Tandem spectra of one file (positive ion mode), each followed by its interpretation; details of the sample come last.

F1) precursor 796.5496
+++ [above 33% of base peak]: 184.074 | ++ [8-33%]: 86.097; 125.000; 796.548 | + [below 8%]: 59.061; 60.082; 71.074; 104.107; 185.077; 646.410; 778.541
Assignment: C44H79NO9P+; most likely C44H78NO9P as [M+H]+. No structure assigned. Class: Glycerophospholipids. RT 5.2 min.
Fragment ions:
  86.097 = C5H12N+
  125.000 = C2H6O4P+
  796.548 = precursor

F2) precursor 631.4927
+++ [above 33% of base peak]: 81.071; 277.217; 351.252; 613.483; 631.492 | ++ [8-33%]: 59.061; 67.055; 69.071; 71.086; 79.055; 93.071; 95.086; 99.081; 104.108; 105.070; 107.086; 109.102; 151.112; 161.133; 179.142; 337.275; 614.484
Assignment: Tentative composition C39H67O6+. RT 5.2 min.
Fragment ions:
  67.055 = C5H7+
  69.071 = C5H9+
  71.086 = C5H11+
  79.055 = C6H7+
  81.071 = C6H9+
  93.071 = C7H9+
  95.086 = C7H11+
  99.081 = C6H11O+
  105.070 = C8H9+
  107.086 = C8H11+
  109.102 = C8H13+
  151.112 = C10H15O+
  161.133 = C12H17+
  277.217 = C18H29O2+
  337.275 = C21H37O3+
  351.252 = C21H35O4+
  613.483 = C39H65O5+
  631.492 = precursor

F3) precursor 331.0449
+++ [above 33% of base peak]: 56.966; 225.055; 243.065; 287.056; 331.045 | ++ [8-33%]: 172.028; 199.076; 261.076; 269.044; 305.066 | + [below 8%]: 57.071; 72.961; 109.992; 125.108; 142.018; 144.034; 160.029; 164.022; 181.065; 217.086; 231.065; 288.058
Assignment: Mass differences fit CO2 to 287.056. Small ions: 125.108 C7H13N2+, 57.071 C4H9+. Formula: undetermined. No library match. RT 5.3 min.

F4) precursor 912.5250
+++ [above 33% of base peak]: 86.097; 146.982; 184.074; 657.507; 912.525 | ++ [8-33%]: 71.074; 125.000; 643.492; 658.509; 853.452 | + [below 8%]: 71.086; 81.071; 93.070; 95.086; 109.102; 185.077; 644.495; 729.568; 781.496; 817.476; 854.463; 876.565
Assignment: Mass differences fit C3H9N to 853.452. Small ions: 95.086 C7H11+, 86.097 C5H12N+, 81.071 C6H9+. Formula: undetermined. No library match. RT 5.3 min.

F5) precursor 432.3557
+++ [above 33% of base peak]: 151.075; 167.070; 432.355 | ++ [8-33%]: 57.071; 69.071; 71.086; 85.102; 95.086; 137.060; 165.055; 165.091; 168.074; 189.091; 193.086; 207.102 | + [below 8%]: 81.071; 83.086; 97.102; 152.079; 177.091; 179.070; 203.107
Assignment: The ion is C28H47O3+. The selected precursor is its M+1 isotope peak. RT 5.4 min.

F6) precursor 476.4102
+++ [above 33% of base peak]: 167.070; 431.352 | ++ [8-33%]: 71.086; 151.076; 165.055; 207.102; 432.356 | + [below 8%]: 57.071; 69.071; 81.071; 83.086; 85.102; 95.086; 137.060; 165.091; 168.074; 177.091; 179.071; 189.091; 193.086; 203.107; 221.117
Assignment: Mass differences fit C2H7N to 431.352. Ranked ion formulas (unconfirmed): C30H54NO3+, score 0.77. The first would be C30H53NO3 as [M+H]+. Assuming C30H54NO3+: main product ions: 431.352 C28H47O3+, 221.117 C13H17O3+, 207.102 C12H15O3+, 203.107 C13H15O2+, 193.086 C11H13O3+, 189.091 C12H13O2+, 179.071 C10H11O3+, 167.070 C9H11O3+, 165.091 C10H13O2+, 165.055 C9H9O3+, 151.076 C9H11O2+, 137.060 C8H9O2+, 95.086 C7H11+, 85.102 C6H13+, 71.086 C5H11+, 69.071 C5H9+, 57.071 C4H9+. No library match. RT 5.4 min.

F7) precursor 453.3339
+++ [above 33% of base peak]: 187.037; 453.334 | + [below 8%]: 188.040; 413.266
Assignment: C28H46NaO3+; most likely C28H46O3 as [M+Na]+. No structure assigned. This ion alone may not settle the call. RT 5.4 min.
Fragment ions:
  187.037 = C9H8NaO3+
  453.334 = precursor

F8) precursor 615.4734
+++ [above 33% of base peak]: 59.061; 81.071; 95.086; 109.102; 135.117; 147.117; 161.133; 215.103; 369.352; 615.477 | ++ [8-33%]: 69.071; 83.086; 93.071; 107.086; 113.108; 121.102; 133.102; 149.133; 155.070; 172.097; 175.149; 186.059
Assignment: Small ions: 161.133 C12H17+, 149.133 C11H17+, 147.117 C11H15+, 135.117 C10H15+, 133.102 C10H13+, 121.102 C9H13+, 113.108 C6H13N2+, 109.102 C8H13+, 107.086 C8H11+, 95.086 C7H11+, 93.071 C7H9+, 83.086 C6H11+, 81.071 C6H9+, 69.071 C5H9+, 59.061 C2H7N2+. Ranked ion formulas (unconfirmed): C37H63N2O5+, score 0.26. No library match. RT 5.4 min.

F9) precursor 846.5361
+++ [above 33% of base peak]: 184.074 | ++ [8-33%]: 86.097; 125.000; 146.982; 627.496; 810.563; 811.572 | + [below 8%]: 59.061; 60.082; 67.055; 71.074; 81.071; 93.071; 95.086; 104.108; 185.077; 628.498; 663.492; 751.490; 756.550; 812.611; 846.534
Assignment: Mass differences fit HCl to 810.563. Small ions: 86.097 C5H12N+. Formula: undetermined. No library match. RT 5.5 min.

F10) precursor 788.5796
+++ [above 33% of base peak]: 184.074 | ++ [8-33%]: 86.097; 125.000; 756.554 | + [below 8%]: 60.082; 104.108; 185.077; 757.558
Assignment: Tentative composition C43H83NO9P+. RT 5.5 min.
Fragment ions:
  86.097 = C5H12N+
  125.000 = C2H6O4P+
  756.554 = C42H79NO8P+

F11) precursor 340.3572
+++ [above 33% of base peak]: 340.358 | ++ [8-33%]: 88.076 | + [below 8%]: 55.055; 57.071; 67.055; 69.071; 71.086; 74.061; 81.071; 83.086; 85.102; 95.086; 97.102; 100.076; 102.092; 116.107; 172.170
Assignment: Tentatively Docosanamide, CCCCCCCCCCCCCCCCCCCCCC(N)=O or a related isomer (C22H45NO, [M+H]+). Class: Fatty Acyls. RT 5.5 min.
Fragment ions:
  55.055 = C4H7+
  57.071 = C4H9+
  67.055 = C5H7+
  69.071 = C5H9+
  71.086 = C5H11+
  74.061 = C3H8NO+
  81.071 = C6H9+
  83.086 = C6H11+
  85.102 = C6H13+
  88.076 = C4H10NO+
  95.086 = C7H11+
  97.102 = C7H13+
  100.076 = C5H10NO+
  102.092 = C5H12NO+
  116.107 = C6H14NO+
  172.170 = C10H22NO+
  340.358 = precursor
Structure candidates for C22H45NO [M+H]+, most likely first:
  Docosanamide, CCCCCCCCCCCCCCCCCCCCCC(N)=O 65%
  other 35%

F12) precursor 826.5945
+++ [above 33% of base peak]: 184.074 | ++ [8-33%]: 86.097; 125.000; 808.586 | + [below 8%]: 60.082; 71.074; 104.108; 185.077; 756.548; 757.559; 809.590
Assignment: C46H85NO9P+; most likely C46H84NO9P as [M+H]+. No structure assigned. Class: Glycerophospholipids. RT 5.5 min.
Fragment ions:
  86.097 = C5H12N+
  125.000 = C2H6O4P+
  808.586 = C46H83NO8P+

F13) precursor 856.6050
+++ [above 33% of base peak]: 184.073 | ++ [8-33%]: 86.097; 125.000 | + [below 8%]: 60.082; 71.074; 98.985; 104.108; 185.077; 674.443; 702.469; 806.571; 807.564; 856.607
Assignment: Tentative composition C45H88NNaO10P+. Class: Glycerophospholipids. This ion alone may not settle the call. RT 5.5 min.
Fragment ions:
  86.097 = C5H12N+
  856.607 = precursor

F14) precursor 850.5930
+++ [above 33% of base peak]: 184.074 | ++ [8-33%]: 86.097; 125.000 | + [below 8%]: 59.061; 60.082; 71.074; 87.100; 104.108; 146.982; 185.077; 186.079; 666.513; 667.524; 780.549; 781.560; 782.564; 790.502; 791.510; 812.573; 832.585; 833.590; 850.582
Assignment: Tentatively the lipid PC 40:6;O (C48H84NO9P, [M+H]+). RT 5.5 min.
Fragment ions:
  86.097 = C5H12N+
  125.000 = C2H6O4P+
  832.585 = C48H83NO8P+

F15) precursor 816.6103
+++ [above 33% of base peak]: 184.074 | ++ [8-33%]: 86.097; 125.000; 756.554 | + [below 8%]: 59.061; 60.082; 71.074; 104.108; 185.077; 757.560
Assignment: Tentative composition C45H87NO9P+. RT 5.5 min.
Fragment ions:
  86.097 = C5H12N+
  125.000 = C2H6O4P+
  756.554 = C42H79NO8P+

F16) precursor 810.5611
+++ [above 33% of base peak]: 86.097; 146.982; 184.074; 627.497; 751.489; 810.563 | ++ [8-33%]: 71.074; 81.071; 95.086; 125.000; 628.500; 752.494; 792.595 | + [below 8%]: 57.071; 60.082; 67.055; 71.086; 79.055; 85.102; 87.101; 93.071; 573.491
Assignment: Tentative composition C43H82NNaO9P+. Class: Glycerophospholipids. RT 5.6 min.
Fragment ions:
  57.071 = C4H9+
  67.055 = C5H7+
  71.086 = C5H11+
  81.071 = C6H9+
  86.097 = C5H12N+
  93.071 = C7H9+
  95.086 = C7H11+
  146.982 = C2H5NaO4P+
  751.489 = C40H73NaO9P+
  810.563 = precursor

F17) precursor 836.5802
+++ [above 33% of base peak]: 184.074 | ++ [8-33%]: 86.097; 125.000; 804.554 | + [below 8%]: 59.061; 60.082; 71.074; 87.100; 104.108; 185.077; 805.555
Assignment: Tentative composition C47H83NO9P+. RT 5.6 min.
Fragment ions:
  86.097 = C5H12N+
  125.000 = C2H6O4P+
  804.554 = C46H79NO8P+

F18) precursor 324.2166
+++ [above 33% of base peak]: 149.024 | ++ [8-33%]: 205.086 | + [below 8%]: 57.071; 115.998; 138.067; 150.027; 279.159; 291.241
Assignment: Tentatively 2-O-(3-methylbutyl) 1-O-pentyl benzene-1,2-dicarboxylate, CCCCCOC(=O)c1ccccc1C(=O)OCCC(C)C or a related isomer (C18H26O4, [M+NH4]+). Class: Benzene and substituted derivatives. RT 5.6 min.
Fragment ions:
  149.024 = C8H5O3+

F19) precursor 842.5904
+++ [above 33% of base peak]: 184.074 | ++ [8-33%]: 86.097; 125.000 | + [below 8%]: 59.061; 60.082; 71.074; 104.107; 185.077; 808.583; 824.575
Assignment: Tentatively the lipid PC 38:4;O2 (C46H84NO10P, [M+H]+). RT 5.6 min.
Fragment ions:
  60.082 = C3H10N+
  86.097 = C5H12N+
  125.000 = C2H6O4P+

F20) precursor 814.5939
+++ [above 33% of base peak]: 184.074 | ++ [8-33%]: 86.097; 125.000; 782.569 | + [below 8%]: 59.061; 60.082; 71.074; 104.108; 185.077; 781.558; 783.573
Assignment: Mass differences fit CH4O to 782.569. Small ions: 86.097 C5H12N+. Formula: undetermined. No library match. RT 5.6 min.

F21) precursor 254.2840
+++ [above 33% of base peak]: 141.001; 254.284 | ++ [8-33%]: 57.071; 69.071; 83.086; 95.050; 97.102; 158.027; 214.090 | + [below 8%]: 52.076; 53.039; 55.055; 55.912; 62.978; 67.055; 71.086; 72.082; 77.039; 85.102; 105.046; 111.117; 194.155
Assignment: Small ions: 111.117 C8H15+, 97.102 C7H13+, 83.086 C6H11+, 71.086 C5H11+, 69.071 C5H9+, 57.071 C4H9+, 55.055 C4H7+. Formula: undetermined. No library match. RT 5.7 min.

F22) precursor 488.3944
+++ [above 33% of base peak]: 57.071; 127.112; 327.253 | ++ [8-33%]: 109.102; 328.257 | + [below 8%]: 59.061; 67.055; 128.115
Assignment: Tentative composition C27H54NO6+. RT 5.7 min.
Fragment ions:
  57.071 = C4H9+
  67.055 = C5H7+
  109.102 = C8H13+
  127.112 = C8H15O+
  327.253 = C19H35O4+

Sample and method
Source: Homo sapiens
Preparation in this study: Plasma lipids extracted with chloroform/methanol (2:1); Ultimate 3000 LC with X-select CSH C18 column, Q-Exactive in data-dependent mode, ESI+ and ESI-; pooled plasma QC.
Extract: chloroform/methanol (2:1)
Material: plasma
Study: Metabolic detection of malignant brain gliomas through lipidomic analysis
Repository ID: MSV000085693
